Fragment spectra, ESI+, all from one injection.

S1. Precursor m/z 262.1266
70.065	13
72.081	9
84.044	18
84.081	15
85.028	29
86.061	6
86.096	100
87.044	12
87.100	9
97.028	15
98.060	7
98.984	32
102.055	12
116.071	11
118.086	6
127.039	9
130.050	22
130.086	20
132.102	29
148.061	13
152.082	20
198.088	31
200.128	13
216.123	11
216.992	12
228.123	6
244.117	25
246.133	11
Ion C11H20NO6+, likely [M+H]+ of C11H19NO6; structure open. This scan alone may not settle the call. Confidence 0.79. Retention 20 s.
Peaks: 70.065 = C4H8N+ loss of C7H12O6; 72.081 = C4H10N+ loss of C7H10O6; 84.044 = C4H6NO+ loss of C7H14O5; 84.081 = C5H10N+ loss of C6H10O6; 85.028 = C4H5O2+ loss of C7H15NO4; 86.061 = C4H8NO+ loss of C7H12O5; 86.096 = C5H12N+ loss of C6H8O6; 87.044 = C4H7O2+ loss of C7H13NO4; 97.028 = C5H5O2+ loss of C6H15NO4; 98.060 = C5H8NO+ loss of C6H12O5; 102.055 = C4H8NO2+ loss of C7H12O4; 116.071 = C5H10NO2+ loss of C6H10O4; 118.086 = C5H12NO2+ loss of C6H8O4; 127.039 = C6H7O3+ loss of C5H13NO3; 130.050 = C5H8NO3+ loss of C6H12O3; 130.086 = C6H12NO2+ loss of C5H8O4; 132.102 = C6H14NO2+ loss of C5H6O4; 148.061 = C5H10NO4+ loss of C6H10O2; 198.088 = C10H14O4+•; 200.128 = C10H18NO3+ loss of CH2O3; 216.123 = C10H18NO4+ loss of CH2O2; 244.117 = C11H18NO5+ loss of H2O

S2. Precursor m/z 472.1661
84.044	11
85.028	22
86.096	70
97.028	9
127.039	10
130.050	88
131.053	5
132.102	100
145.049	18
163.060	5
Ion formula probably C17H30NO14+. Confidence 0.67. Retention 20 s.
Peaks: 84.044 = C4H6NO+; 85.028 = C4H5O2+; 86.096 = C5H12N+; 97.028 = C5H5O2+; 127.039 = C6H7O3+; 130.050 = C5H8NO3+; 132.102 = C6H14NO2+; 145.049 = C6H9O4+; 163.060 = C6H11O5+

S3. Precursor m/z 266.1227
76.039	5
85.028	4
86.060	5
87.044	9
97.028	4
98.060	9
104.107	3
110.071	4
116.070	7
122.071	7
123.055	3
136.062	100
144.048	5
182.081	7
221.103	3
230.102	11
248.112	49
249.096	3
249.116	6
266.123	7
Ion C10H20NO7+, likely [M+H]+ of C10H19NO7; structure open. Retention 19 s.

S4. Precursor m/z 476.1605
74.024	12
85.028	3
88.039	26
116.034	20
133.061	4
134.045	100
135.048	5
By mass alone: 116.034 C4H6NO3+, 88.039 C3H6NO2+, 74.024 C2H4NO2+. No formula scored well. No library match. Retention 18 s.

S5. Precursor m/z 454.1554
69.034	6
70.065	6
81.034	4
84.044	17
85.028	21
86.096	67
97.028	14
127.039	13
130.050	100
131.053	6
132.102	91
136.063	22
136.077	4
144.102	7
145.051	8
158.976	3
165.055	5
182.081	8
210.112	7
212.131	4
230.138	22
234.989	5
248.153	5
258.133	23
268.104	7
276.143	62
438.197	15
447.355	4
Ion formula probably C17H28NO13+. Confidence 0.75. Retention 20 s.
Peaks: 69.034 = C4H5O+; 70.065 = C4H8N+; 84.044 = C4H6NO+; 85.028 = C4H5O2+; 86.096 = C5H12N+; 97.028 = C5H5O2+; 127.039 = C6H7O3+; 130.050 = C5H8NO3+; 132.102 = C6H14NO2+; 144.102 = C7H14NO2+; 165.055 = C9H9O3+; 182.081 = C9H12NO3+; 210.112 = C11H16NO3+; 230.138 = C11H20NO4+; 258.133 = C12H20NO5+ loss of C5H8O8; 268.104 = C9H18NO8+ loss of C8H10O5; 276.143 = C12H22NO6+ loss of C5H6O7

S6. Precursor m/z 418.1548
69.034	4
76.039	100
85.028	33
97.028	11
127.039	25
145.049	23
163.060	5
Formula candidates: C14H28NO13+ (score 0.60, explains 87%). Under C14H28NO13+: fragment formulas: 163.060 C6H11O5+, 145.049 C6H9O4+, 127.039 C6H7O3+, 97.028 C5H5O2+, 85.028 C4H5O2+. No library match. Retention 16 s.

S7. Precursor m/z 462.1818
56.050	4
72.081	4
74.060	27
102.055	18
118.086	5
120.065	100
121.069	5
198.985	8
By mass alone: 120.065 C4H10NO3+, 118.086 C5H12NO2+, 102.055 C4H8NO2+, 74.060 C3H8NO+. No formula scored well. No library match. Retention 17 s.

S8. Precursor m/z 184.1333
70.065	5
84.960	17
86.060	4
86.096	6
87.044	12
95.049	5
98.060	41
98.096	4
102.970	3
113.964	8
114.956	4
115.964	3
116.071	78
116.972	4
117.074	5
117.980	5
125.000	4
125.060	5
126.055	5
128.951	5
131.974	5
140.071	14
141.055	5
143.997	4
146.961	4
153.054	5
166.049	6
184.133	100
Ion C10H18NO2+, likely [M+H]+ of C10H17NO2; structure open. Confidence 0.79. Retention 24 s.
Peaks: 70.065 = C4H8N+ loss of C6H10O2; 86.060 = C4H8NO+ loss of C6H10O; 86.096 = C5H12N+ loss of C5H6O2; 87.044 = C4H7O2+ loss of C6H11N; 95.049 = C6H7O+ loss of C4H11NO; 98.060 = C5H8NO+ loss of C5H10O; 98.096 = C6H12N+ loss of C4H6O2; 116.071 = C5H10NO2+ loss of C5H8; 125.060 = C7H9O2+ loss of C3H9N; 126.055 = C6H8NO2+ loss of C4H10; 140.071 = C7H10NO2+ loss of C3H8; 184.133 = C10H18NO2+ (precursor)

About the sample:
Species: Homo sapiens
Instrument: Q Exactive
Preparation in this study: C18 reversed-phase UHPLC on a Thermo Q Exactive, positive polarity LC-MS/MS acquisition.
Method: C18 RP-UHPLC, positive mode, Q Exactive
Material: feces
Data set: ONR HumanStudy
